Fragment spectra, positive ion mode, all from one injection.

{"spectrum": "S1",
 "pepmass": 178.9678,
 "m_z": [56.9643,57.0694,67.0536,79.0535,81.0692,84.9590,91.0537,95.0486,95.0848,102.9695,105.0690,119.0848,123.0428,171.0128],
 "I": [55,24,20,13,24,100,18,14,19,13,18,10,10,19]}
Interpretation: No confident match or formula. Eluted at 96 s.

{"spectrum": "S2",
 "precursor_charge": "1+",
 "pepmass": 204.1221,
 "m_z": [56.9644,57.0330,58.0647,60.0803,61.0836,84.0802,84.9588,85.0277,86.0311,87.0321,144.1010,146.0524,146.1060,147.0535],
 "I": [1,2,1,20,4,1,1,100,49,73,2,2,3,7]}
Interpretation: The ion is C9H18NO4+. Eluted at 100 s.

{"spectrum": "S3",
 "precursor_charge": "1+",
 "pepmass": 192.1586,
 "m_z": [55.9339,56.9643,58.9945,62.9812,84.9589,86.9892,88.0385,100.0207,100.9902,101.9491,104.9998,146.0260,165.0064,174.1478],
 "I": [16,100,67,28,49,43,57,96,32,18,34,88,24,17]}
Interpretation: Best ion formula, uncertain: C9H22NO3+. This spectrum alone may not be enough to confirm it. Much of the strong signal is not assigned to this ion. Eluted at 101 s.

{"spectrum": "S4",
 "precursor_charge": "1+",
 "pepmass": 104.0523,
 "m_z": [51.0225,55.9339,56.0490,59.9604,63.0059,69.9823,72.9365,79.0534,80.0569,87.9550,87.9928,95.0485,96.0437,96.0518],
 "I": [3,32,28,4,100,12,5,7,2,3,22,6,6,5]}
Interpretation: Best ion formula, uncertain: C4H10NS+. May be an in-source fragment. Much of the strong signal is not assigned to this ion. Eluted at 115 s.

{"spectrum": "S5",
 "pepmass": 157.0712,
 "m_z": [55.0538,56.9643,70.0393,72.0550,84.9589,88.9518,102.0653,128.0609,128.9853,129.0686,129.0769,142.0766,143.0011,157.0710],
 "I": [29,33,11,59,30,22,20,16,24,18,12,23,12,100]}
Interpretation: The ion is C5H9N4O2+. May be an in-source fragment. Eluted at 121 s.

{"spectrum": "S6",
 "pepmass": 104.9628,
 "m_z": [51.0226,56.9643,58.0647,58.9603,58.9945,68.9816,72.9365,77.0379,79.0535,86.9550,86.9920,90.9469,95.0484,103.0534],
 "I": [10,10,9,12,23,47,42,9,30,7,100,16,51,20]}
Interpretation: Mass differences fit CH4O to 72.9365. Eluted at 122 s.

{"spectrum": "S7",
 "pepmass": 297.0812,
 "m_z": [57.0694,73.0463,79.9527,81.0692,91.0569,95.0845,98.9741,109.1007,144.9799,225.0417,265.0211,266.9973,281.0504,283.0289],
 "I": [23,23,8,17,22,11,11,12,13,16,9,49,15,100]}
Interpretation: Low-mass fragments fit 95.0845 C7H11+, 81.0692 C6H9+, 57.0694 C4H9+. Eluted at 124 s.

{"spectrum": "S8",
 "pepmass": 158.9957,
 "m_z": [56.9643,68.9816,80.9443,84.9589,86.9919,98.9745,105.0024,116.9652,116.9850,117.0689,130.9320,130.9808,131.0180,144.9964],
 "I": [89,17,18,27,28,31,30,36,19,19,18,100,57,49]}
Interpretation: Mass differences fit C2H2O to 116.9850, C2H4O2 to 98.9745. Eluted at 125 s.

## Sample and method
Source: Homo sapiens
MS platform: Orbitrap Fusion Lumos
Material: plasma (NIST SRM 1950)
Method: C18 HSS T3, positive mode
Extract: cold ethanol protein precipitation
Dataset: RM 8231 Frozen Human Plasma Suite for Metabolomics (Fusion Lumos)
